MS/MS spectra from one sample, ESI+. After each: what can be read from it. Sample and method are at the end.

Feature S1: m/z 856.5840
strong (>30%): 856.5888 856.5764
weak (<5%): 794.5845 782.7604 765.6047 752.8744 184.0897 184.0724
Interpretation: Tentative composition C50H83NO8P+. Elutes at 7.8 min.
Peak formulas, by exact mass: 184.0724: C5H15NO4P+; 794.5845: C49H81NO5P+ (loss of CH2O3); 856.5764: precursor; 856.5888: precursor

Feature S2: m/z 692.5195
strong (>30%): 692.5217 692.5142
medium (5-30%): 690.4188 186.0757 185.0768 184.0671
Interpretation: Tentative composition C37H75NO8P+. Elutes at 8.2 min.

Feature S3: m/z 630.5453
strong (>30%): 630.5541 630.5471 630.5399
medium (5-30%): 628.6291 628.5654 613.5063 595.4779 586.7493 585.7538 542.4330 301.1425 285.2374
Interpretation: Reads as inorganic or metal-containing ion. Elutes at 9.6 min.

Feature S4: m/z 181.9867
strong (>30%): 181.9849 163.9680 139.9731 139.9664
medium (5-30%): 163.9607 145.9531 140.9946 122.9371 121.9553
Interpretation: Reads as inorganic or metal-containing ion. Elutes at 17.7 min.

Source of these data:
Organism: Homo sapiens
Preparation in this study: Plasma lipid extraction; UPLC (ACQUITY H-Class) coupled to TripleTOF 5600 mass spectrometer.
Material: plasma
Clinical group: cervical intraepithelial neoplasia grade 2/3
Study: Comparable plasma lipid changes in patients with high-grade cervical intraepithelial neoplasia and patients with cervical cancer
